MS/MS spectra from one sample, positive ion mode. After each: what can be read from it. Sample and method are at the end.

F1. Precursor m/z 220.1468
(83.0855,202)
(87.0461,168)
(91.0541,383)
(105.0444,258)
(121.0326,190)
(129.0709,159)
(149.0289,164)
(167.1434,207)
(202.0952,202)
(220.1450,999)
Low-mass fragments fit 83.0855 C6H11+. No formula scored well. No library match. RT 200 s.

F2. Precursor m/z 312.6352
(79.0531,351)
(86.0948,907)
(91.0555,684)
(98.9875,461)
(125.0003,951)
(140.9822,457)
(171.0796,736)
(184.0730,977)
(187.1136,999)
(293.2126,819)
Low-mass fragments fit 86.0948 C5H12N+. No formula scored well. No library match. RT 225 s.

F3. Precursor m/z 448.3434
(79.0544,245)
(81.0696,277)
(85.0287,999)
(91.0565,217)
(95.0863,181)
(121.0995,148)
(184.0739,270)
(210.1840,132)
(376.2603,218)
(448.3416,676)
Ion formula probably C27H46NO4+. Estimated probability 0.90. RT 227 s.

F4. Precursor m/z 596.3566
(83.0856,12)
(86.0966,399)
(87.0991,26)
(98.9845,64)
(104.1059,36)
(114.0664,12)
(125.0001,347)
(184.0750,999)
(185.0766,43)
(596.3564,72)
Likely the lipid PC 20:1;O2 (C28H54NO10P, [M+H]+). Estimated probability 0.78. RT 237 s.

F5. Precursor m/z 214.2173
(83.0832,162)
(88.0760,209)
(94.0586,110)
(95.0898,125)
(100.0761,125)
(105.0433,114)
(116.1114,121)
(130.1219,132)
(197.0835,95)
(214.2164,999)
Ion formula probably C13H28NO+. This spectrum alone may not be enough to confirm it. RT 238 s.

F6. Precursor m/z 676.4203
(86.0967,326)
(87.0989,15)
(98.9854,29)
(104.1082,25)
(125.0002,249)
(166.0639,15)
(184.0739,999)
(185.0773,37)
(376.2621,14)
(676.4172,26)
Peaks explained: 125.0002 C2H6O4P+, 86.0967 C5H12N+. A weak lead: PC 26:3;O2, C34H62NO10P, [M+H]+. Estimated probability 0.66. RT 246 s.

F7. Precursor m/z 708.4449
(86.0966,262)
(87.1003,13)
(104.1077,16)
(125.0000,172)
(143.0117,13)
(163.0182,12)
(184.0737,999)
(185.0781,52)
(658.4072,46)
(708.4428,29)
Ion formula probably C35H67NO11P+. RT 248 s.

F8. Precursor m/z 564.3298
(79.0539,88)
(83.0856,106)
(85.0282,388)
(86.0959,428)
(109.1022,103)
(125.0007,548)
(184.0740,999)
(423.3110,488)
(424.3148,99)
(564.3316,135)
Neutral losses: C2H8NO4P to 423.3110. Ion formula probably C27H51NO9P+. Likely class: Glycerophospholipids. Estimated probability 0.76. RT 248 s.

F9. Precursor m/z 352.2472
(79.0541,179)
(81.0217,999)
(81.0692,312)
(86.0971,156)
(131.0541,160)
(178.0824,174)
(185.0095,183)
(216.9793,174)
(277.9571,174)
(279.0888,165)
Peaks explained: 86.0971 C5H12N+, 81.0692 C6H9+, 79.0541 C6H7+. Ion formula probably C20H34NO4+. Some main peaks are unassigned, so the spectrum may be mixed. RT 265 s.

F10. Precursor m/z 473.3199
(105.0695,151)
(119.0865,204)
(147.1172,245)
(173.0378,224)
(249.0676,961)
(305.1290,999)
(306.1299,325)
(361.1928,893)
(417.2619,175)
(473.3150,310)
Ion C29H46O3P+, likely [M+H]+ of C29H45O3P; structure open. Likely class: Benzene and substituted derivatives. Estimated probability 0.89. RT 361 s.
Chance of each structure for C29H45O3P [M+H]+: 0.25 CC(C)(C)c1ccc(OP(C)(=O)Oc2ccc(C(C)(C)C)cc2C(C)(C)C)c(C(C)(C)C)c1 | 0.14 bis(2,4-ditert-butylphenyl) methyl phosphite, COP(Oc1ccc(C(C)(C)C)cc1C(C)(C)C)Oc1ccc(C(C)(C)C)cc1C(C)(C)C | 0.11 Cc1cc(C(C)(C)C)c(OP(O)Oc2ccc(C(C)(C)C)cc2C(C)(C)C)c(C(C)(C)C)c1 | 0.50 other

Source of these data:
Organism or sample type: Mus musculus
Acquired on: maXis
Preparation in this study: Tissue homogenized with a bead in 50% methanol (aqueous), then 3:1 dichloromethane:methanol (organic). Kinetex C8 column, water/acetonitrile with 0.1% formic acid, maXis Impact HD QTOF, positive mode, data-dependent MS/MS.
Study design: Mice were infected with Leishmania major in the footpad, and infected and uninfected footpad tissue was collected to profile host metabolite changes in cutaneous leishmaniasis. Tissue was extracted with aqueous and organic solvents and analysed by untargeted LC-MS/MS.
Material: footpad tissue
Data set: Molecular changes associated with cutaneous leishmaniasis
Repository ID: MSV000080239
